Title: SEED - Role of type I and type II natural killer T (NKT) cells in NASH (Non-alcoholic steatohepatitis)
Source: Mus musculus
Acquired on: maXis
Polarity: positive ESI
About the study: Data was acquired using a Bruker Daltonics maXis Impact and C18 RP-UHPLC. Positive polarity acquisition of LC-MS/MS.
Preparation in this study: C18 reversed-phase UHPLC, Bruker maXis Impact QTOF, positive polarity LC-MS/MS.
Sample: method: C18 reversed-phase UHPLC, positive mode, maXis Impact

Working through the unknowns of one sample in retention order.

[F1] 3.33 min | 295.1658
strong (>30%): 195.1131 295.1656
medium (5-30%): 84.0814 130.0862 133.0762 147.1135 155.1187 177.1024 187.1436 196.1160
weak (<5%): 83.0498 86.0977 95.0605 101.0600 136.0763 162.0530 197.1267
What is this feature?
Best ion formula, uncertain: C15H23N2O4+. (p = 0.61).
Peaks: 295.1656 = C15H23N2O4+ (precursor); 195.1131 = C10H15N2O2+; 187.1436 = C9H19N2O2+; 177.1024 = C10H13N2O+; 155.1187 = C8H15N2O+; 147.1135 = C6H15N2O2+; 136.0763 = C8H10NO+; 133.0762 = C8H9N2+; 130.0862 = C6H12NO2+; 101.0600 = C5H9O2+; 95.0605 = C5H7N2+; 84.0814 = C5H10N+; 83.0498 = C5H7O+

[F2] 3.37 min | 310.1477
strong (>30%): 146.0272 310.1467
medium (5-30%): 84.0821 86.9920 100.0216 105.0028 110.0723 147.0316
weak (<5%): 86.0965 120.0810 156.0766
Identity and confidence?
Ion C16H24NO3S+, likely [M+H]+ of C16H23NO3S; structure open. This scan alone may not settle the call. (p = 0.70).
Peaks: 310.1467 = C16H24NO3S+ (precursor); 146.0272 = C5H8NO2S+; 120.0810 = C8H10N+; 100.0216 = C4H6NS+; 86.0965 = C5H12N+
Chance of each structure for C16H23NO3S [M+H]+: CCC(C)(C)c1ccc(OCC2NC(C(=O)O)CS2)cc1, p=21%; Cc1ccc(C(C)(C)C)c(OCC2NC(C(=O)O)CS2)c1, p=4%; none of these, p=75%

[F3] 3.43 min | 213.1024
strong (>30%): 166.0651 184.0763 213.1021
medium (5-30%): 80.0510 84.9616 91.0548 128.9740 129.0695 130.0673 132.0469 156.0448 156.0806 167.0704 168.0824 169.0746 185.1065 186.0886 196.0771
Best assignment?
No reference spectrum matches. Candidate ion formulas, none certain: C13H13N2O+ (score 0.91, explains 36%). Top candidate: [M+H]+ of C13H12N2O. If C13H13N2O+: assigned ions: 185.1065 C12H13N2+, 184.0763 C12H10NO+, 166.0651 C12H8N+, 156.0806 C11H10N+, 156.0448 C10H6NO+, 129.0695 C10H9+, 91.0548 C7H7+.

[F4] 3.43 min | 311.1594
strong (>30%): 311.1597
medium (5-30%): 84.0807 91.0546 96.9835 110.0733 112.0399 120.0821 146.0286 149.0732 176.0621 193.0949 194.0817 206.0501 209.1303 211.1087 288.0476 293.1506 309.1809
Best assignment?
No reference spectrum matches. No confident formula. Small ions: 91.0546 C7H7+, 84.0807 C5H10N+.

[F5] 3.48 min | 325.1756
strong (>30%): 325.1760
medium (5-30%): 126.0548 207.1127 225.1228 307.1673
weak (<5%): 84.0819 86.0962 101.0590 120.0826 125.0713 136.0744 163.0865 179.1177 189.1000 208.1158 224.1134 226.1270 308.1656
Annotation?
Best ion formula, uncertain: C16H25N2O5+. This scan alone may not settle the call. (p = 0.72).
Peaks: 325.1760 = C16H25N2O5+ (precursor); 225.1228 = C11H17N2O3+; 207.1127 = C11H15N2O2+; 179.1177 = C10H15N2O+; 163.0865 = C9H11N2O+; 126.0548 = C6H8NO2+; 125.0713 = C6H9N2O+; 101.0590 = C5H9O2+; 86.0962 = C5H12N+

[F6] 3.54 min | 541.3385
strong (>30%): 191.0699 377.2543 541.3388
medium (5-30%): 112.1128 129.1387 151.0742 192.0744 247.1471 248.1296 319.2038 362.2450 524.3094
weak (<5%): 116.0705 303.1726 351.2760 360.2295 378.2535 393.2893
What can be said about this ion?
Ion C30H45N4O5+, likely [M+H]+ of C30H44N4O5; structure open. (p = 0.87).
Peaks: 541.3388 = C30H45N4O5+ (precursor); 393.2893 = C26H37N2O+; 378.2535 = C24H32N3O+; 377.2543 = C20H33N4O3+; 351.2760 = C19H35N4O2+; 319.2038 = C21H25N3+•; 191.0699 = C11H11O3+; 151.0742 = C7H9N3O+•; 129.1387 = C7H17N2+; 116.0705 = C5H10NO2+; 112.1128 = C7H14N+

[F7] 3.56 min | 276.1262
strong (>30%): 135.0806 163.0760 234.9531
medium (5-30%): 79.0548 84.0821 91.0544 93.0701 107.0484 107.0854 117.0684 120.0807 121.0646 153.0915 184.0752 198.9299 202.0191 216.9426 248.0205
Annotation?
Best ion formula, uncertain: C12H22NO4S+. (p = 0.66).
Peaks: 163.0760 = C10H11O2+; 153.0915 = C9H13O2+; 135.0806 = C9H11O+; 121.0646 = C8H9O+; 107.0854 = C8H11+; 107.0484 = C7H7O+; 93.0701 = C7H9+; 91.0544 = C7H7+; 79.0548 = C6H7+

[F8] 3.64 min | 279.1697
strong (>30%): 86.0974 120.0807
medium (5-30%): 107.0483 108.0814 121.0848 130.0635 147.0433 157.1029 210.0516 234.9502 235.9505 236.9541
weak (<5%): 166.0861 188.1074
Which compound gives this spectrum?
Tentatively 2-[[(2S)-2-amino-3-phenylpropanoyl]amino]hexanoic acid, CCCCC(NC(=O)C(N)Cc1ccccc1)C(=O)O or a related isomer (C15H22N2O3, [M+H]+). Class: Carboxylic acids and derivatives. This scan alone may not settle the call. (p = 0.51).
Peaks: 188.1074 = C12H14NO+ loss of C3H9NO2; 166.0861 = C9H12NO2+; 147.0433 = C9H7O2+; 120.0807 = C8H10N+; 108.0814 = C7H10N+; 107.0483 = C7H7O+; 86.0974 = C5H12N+

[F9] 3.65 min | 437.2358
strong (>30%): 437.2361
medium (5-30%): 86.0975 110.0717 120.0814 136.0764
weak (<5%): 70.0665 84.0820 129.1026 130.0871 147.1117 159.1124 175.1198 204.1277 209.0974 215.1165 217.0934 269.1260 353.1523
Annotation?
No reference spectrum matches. No confident formula. Small ions: 159.1124 C7H15N2O2+, 129.1026 C6H13N2O+, 110.0717 C5H8N3+.

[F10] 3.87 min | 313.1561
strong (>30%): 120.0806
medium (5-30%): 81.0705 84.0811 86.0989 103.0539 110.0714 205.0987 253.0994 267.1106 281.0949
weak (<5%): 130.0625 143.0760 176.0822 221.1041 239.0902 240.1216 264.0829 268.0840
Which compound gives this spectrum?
[M+H]+ of C18H20N2O3; probably Phe-Phe, NC(Cc1ccccc1)C(=O)NC(Cc1ccccc1)C(=O)O or a near isomer. Class: Carboxylic acids and derivatives. (p = 0.81).
Peaks: 120.0806 = C8H10N+; 103.0539 = C8H7+; 84.0811 = C5H10N+; 81.0705 = C6H9+
Chance of each structure for C18H20N2O3 [M+H]+: Phe-Phe, NC(Cc1ccccc1)C(=O)NC(Cc1ccccc1)C(=O)O, p=81%; none of these, p=19%

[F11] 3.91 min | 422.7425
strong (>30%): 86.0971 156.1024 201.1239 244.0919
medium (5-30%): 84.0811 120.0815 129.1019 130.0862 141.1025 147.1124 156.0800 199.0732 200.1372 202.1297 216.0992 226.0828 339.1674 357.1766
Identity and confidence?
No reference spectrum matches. No confident formula. Small ions: 156.1024 C8H14NO2+, 141.1025 C7H13N2O+, 130.0862 C6H12NO2+, 129.1019 C6H13N2O+, 84.0811 C5H10N+.

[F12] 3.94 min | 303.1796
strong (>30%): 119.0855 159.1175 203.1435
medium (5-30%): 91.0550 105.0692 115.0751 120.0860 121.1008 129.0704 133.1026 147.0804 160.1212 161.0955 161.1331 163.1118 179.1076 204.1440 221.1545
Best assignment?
Best ion formula, uncertain: C15H27O6+. (p = 0.75).
Peaks: 221.1545 = C14H21O2+ loss of CH6O4; 203.1435 = C14H19O+; 163.1118 = C11H15O+; 161.1331 = C12H17+; 161.0955 = C11H13O+; 159.1175 = C12H15+; 147.0804 = C10H11O+; 129.0704 = C10H9+; 121.1008 = C9H13+; 119.0855 = C9H11+; 115.0751 = C6H11O2+; 105.0692 = C8H9+; 91.0550 = C7H7+

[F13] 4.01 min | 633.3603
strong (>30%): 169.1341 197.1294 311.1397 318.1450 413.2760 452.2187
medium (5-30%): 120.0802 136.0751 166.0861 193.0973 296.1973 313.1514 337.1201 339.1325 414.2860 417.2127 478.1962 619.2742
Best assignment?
Best ion formula, uncertain: C31H49N6O8+. (p = 0.59).
Peaks: 452.2187 = C27H32O6+•; 417.2127 = C21H29N4O5+; 413.2760 = C20H37N4O5+; 339.1325 = C17H17N5O3+•; 337.1201 = C20H13N6+; 318.1450 = C16H20N3O4+; 313.1514 = C13H21N4O5+; 311.1397 = C18H19N2O3+; 296.1973 = C15H26N3O3+; 197.1294 = C10H17N2O2+; 193.0973 = C10H13N2O2+; 169.1341 = C9H17N2O+; 166.0861 = C9H12NO2+; 136.0751 = C8H10NO+; 120.0802 = C8H10N+
Chance of each structure for C31H48N6O8 [M+H]+: CC(C)C(NC(=O)C(NC(=O)C(NC(=O)C1CCCN1C(=O)C(Cc1ccc(O)cc1)NC(=O)CN)C(C)C)C(C)C)C(=O)O (in silico), p=21%; none of these, p=79%

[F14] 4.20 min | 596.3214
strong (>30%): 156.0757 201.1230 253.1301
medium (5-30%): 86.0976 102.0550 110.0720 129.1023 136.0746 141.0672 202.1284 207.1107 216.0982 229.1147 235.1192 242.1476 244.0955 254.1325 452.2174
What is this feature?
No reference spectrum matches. No confident formula. Small ions: 129.1023 C6H13N2O+, 102.0550 C4H8NO2+.

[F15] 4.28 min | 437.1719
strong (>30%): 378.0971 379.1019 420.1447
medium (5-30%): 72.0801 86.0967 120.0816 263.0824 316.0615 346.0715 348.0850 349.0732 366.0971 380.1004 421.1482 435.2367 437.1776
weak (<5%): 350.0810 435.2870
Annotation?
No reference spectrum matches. No confident formula. Losses from the precursor: NH3 to 420.1447. Small ions: 86.0967 C5H12N+.

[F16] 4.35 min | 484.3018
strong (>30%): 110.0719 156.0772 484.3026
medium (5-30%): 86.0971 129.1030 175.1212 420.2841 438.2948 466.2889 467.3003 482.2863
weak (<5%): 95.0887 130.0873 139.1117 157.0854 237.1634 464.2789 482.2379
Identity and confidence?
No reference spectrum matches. No confident formula. Small ions: 156.0772 C6H10N3O2+, 139.1117 C9H15O+.

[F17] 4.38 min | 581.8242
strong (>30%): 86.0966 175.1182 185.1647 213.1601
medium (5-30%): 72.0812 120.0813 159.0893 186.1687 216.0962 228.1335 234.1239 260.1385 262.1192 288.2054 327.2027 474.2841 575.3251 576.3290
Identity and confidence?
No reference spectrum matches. No confident formula. Small ions: 120.0813 C8H10N+, 86.0966 C5H12N+, 72.0812 C4H10N+.

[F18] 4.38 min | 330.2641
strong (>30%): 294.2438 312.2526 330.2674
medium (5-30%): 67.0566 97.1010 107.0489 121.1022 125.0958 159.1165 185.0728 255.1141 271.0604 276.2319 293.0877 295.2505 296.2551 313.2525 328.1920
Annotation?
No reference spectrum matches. Candidate ion formulas, none certain: C18H36NO4+ (score 0.92, explains 41%). Top candidate: [M+H]+ of C18H35NO4. If C18H36NO4+: main product ions: 312.2526 C18H34NO3+, 294.2438 C18H32NO2+, 276.2319 C18H30NO+, 159.1165 C12H15+, 125.0958 C8H13O+, 107.0489 C7H7O+, 97.1010 C7H13+. Losses from the precursor: H2O to 312.2526, 2 H2O to 294.2438, 3 H2O to 276.2319.

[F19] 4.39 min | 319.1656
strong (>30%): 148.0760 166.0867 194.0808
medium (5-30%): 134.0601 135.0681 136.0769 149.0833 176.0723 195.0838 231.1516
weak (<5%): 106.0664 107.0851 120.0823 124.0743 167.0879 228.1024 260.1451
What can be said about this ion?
Ion C17H23N2O4+, likely [M+H]+ of C17H22N2O4; structure open. (p = 0.87).
Peaks: 228.1024 = C14H14NO2+ loss of C3H9NO2; 194.0808 = C10H12NO3+; 166.0867 = C9H12NO2+; 149.0833 = C9H11NO+•; 148.0760 = C9H10NO+; 134.0601 = C8H8NO+; 107.0851 = C8H11+

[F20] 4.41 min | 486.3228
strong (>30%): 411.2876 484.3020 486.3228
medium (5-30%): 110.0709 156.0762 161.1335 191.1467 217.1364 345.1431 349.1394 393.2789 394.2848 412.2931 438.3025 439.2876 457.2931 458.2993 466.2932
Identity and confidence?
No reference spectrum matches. No confident formula. Small ions: 110.0709 C5H8N3+.

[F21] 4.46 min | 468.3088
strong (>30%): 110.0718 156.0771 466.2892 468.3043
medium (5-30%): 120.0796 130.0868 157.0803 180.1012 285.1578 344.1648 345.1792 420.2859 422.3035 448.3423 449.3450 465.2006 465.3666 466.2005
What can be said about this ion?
Best ion formula, uncertain: C24H42N3O6+.

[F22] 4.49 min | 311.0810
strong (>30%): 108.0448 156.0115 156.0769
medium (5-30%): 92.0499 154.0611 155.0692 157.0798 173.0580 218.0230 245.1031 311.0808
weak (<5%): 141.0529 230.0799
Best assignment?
Likely Sulfadimethoxine, COc1cc(NS(=O)(=O)c2ccc(N)cc2)nc(OC)n1 (C12H14N4O4S, [M+H]+). Class: Benzene and substituted derivatives. (p = 0.79).
Peaks: 311.0808 = C12H15N4O4S+ (precursor); 245.1031 = C12H13N4O2+ loss of H2O2S; 218.0230 = C6H8N3O4S+ loss of C6H7N; 156.0769 = C6H10N3O2+; 156.0115 = C6H6NO2S+; 154.0611 = C6H8N3O2+; 108.0448 = C6H6NO+; 92.0499 = C6H6N+
Chance of each structure for C12H14N4O4S [M+H]+: Sulfadimethoxine, COc1cc(NS(=O)(=O)c2ccc(N)cc2)nc(OC)n1, p=79%; sulphamoprine, COc1cc(OC)nc(NS(=O)(=O)c2ccc(N)cc2)n1, p=9%; Sulfadoxine, COc1ncnc(NS(=O)(=O)c2ccc(N)cc2)c1OC, p=5%; none of these, p=7%

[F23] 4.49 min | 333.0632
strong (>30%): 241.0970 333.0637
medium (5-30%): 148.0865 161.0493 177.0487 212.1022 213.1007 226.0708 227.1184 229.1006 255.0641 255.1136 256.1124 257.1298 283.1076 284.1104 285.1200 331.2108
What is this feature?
Composition C12H14N4NaO4S+; not identified further. This ion alone may not settle the call.

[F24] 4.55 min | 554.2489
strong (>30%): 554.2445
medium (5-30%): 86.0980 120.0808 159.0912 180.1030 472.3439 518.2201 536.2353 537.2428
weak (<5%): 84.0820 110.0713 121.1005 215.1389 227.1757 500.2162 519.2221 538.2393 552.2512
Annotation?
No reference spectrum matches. No confident formula. Losses from the precursor: 3 H2O to 500.2162. Small ions: 120.0808 C8H10N+, 110.0713 C5H8N3+.

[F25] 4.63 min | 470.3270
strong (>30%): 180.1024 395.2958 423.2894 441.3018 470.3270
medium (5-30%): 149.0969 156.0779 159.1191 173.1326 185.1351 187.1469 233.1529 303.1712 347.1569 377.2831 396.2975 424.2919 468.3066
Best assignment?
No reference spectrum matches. No confident formula. Losses from the precursor: C2H5NO2 to 395.2958. Small ions: 173.1326 C13H17+.
